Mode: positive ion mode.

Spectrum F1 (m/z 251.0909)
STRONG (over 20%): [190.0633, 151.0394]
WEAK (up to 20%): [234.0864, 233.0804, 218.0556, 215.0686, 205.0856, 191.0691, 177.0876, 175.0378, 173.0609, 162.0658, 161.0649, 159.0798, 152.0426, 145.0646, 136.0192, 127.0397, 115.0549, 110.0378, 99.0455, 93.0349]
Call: Likely formula C13H14O5 ([M+H]+, ion C13H15O5+). It comes off at 2.8 min.
Chance of each structure for C13H14O5 [M+H]+: 6-(2,4-dihydroxyl-5-methylphenyl)-6-oxo-2-hexenoic acid, Cc1cc(C(=O)CCC=CC(=O)O)c(O)cc1O (0.08) | COc1cc(C2(O)OC(=O)C(C)=C2C)ccc1O (0.05) | C=C(C(=O)O)C(C)C(=O)c1ccc(O)c(OC)c1 (in silico) (0.04) | something else (0.83)
Annotated peaks: 127.0397 C6H7O3+ | 145.0646 C10H9O+ | 151.0394 C8H7O3+ | 159.0798 C11H11O+ (C2H4O4 lost) | 190.0633 C11H10O3+• | 205.0856 C12H13O3+ (CH2O2 lost) | 233.0804 C13H13O4+ (H2O lost)
